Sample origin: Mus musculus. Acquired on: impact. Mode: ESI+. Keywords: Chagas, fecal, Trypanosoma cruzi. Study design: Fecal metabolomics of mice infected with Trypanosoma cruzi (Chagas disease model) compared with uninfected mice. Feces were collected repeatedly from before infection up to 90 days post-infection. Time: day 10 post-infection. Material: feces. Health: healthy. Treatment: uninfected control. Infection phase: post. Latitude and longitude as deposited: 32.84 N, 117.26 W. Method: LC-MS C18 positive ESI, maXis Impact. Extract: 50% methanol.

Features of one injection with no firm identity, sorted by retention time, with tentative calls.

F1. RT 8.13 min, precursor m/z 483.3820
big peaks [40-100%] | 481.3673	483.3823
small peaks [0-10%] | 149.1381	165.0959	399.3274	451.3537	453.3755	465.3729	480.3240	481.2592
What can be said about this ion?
Best ion formula, uncertain: C30H52NaO3+. A better scan would help confirm this.

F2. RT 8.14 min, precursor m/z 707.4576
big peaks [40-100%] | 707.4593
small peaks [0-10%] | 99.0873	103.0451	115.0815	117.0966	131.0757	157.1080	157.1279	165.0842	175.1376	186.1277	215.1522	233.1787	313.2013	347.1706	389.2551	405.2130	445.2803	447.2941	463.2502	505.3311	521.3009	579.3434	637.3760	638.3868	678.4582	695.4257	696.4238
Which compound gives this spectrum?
Best ion formula, uncertain: C34H68NaO13+. A better scan would help confirm this.

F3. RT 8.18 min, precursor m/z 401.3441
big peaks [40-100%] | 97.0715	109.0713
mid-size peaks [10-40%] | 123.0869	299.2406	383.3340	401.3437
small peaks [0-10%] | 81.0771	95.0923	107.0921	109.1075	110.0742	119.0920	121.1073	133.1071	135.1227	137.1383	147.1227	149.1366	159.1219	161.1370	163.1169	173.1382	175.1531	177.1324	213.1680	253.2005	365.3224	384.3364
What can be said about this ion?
Ion C27H45O2+, likely [M+H]+ of C27H44O2; structure open. Some main peaks are unassigned, so the spectrum may be mixed.

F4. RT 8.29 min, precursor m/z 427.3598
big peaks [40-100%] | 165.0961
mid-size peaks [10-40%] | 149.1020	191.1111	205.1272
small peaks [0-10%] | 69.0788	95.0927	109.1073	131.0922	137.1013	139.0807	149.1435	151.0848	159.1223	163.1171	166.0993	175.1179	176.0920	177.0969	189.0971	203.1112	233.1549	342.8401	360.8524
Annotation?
Ion formula C29H47O2+; adduct and structure open. A better scan would help confirm this. Some main peaks are unassigned, so the spectrum may be mixed.

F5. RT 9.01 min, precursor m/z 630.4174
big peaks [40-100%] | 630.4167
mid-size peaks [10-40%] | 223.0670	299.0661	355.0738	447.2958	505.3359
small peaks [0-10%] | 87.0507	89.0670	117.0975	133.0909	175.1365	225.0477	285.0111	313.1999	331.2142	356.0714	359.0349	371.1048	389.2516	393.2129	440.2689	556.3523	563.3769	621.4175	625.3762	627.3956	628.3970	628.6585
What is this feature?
Likely siloxane background ion. A better scan would help confirm this. Confidence 0.93.

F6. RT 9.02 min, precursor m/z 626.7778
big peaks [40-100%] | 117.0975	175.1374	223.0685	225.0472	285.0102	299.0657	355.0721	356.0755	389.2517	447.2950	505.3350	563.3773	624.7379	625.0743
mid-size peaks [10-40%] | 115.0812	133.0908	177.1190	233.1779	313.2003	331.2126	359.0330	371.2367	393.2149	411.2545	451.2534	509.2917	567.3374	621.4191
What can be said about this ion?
Likely siloxane background ion. Confidence 0.95.

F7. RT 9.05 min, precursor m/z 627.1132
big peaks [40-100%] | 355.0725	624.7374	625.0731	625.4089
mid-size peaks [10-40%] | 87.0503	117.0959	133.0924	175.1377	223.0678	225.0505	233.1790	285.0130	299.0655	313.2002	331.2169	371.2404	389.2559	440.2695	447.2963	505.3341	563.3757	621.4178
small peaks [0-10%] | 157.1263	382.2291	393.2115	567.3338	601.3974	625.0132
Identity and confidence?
Likely siloxane background ion. Confidence 0.95.

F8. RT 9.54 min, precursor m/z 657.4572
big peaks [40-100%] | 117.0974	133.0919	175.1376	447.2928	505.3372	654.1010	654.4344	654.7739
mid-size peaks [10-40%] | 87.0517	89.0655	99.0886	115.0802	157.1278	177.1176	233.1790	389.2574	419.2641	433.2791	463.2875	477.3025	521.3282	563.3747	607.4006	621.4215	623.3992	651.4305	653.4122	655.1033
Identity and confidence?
Best ion formula, uncertain: C34H66NaO10+. The call may need more than this one scan. Some main peaks are unassigned, so the spectrum may be mixed.

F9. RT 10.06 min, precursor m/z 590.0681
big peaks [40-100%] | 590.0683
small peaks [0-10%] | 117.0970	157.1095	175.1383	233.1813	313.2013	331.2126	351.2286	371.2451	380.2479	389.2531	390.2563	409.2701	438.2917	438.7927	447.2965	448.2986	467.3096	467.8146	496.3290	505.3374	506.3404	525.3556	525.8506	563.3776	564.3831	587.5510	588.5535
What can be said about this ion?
Likely inorganic or metal-containing ion. A better scan would help confirm this. Confidence 0.78.

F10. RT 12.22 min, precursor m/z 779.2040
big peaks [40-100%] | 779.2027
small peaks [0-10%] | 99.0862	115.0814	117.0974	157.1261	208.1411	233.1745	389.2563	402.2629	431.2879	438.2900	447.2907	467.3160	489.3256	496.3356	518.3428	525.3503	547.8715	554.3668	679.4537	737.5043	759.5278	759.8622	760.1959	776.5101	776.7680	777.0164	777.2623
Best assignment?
Best ion formula, uncertain: C33H40NaO20+.

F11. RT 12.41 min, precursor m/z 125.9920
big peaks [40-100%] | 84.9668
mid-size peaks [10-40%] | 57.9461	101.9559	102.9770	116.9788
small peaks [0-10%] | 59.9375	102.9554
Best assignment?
Likely inorganic or metal-containing ion. Confidence 0.80.

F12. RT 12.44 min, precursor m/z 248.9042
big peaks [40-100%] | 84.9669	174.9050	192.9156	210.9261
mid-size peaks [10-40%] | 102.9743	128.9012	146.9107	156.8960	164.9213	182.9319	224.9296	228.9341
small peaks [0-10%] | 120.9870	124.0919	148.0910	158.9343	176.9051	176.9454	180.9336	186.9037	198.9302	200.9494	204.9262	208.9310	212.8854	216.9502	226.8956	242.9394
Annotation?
Likely inorganic or metal-containing ion. Confidence 0.80.

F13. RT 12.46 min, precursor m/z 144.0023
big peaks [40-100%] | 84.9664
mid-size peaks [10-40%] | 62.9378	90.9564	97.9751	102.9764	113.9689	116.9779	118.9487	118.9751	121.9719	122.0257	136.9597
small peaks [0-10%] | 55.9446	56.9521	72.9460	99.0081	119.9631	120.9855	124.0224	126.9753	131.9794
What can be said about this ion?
Likely inorganic or metal-containing ion. Confidence 0.80.

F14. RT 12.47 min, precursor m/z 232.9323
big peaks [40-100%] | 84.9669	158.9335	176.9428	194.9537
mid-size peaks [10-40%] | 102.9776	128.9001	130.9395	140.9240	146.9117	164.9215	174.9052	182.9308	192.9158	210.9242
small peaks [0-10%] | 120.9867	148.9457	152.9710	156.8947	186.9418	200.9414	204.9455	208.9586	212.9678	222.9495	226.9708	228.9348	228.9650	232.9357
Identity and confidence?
Likely inorganic or metal-containing ion. Confidence 0.80.

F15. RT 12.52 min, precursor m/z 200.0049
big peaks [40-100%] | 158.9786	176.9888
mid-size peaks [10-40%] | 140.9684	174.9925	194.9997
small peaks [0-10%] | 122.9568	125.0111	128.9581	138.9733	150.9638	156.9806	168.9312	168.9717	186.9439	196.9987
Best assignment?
Likely inorganic or metal-containing ion. Confidence 0.80.

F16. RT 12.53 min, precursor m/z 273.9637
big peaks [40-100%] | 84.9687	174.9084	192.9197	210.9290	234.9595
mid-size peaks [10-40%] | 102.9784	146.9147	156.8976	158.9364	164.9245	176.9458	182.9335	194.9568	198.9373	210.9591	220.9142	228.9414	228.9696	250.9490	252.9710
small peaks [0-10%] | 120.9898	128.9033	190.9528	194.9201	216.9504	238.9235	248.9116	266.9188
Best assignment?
Best ion formula, uncertain: C6H5N5O2PS2+. Some main peaks are unassigned, so the spectrum may be mixed.
